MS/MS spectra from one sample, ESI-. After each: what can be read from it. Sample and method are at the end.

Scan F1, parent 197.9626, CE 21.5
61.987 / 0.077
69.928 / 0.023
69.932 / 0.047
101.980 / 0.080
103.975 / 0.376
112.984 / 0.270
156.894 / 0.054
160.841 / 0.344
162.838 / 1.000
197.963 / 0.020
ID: Reads as inorganic or metal-containing ion. (p = 0.80) The spectrum may be mixed. RT 1952 s.

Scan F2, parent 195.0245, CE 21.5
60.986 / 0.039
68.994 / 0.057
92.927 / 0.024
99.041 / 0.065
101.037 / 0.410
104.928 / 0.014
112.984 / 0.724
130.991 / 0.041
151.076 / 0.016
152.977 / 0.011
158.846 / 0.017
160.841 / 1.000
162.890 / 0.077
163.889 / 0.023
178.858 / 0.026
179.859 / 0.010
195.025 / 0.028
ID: Reads as inorganic or metal-containing ion. (p = 0.80). RT 1952 s.

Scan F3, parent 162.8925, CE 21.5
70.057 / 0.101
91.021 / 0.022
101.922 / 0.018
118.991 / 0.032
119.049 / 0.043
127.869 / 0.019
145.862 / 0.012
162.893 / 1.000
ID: Reads as inorganic or metal-containing ion. This scan alone may not settle the call. (p = 0.78). RT 1953 s.

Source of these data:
Organism or sample type: Solanum lycopersicum
Instrument: Thermo Q Exactive Plus Orbitrap
Study design: Lipidome of tomato roots under hypoxia (48 h waterlogging) compared with control plants, analysed by reversed-phase LC-MS/MS. Nine biological replicates per condition, each injected as technical replicates in two polarity runs.
Treatment: control (no waterlogging)
Method: C30 reversed phase, negative mode
Strain: Moneymaker
Material: roots
Extract: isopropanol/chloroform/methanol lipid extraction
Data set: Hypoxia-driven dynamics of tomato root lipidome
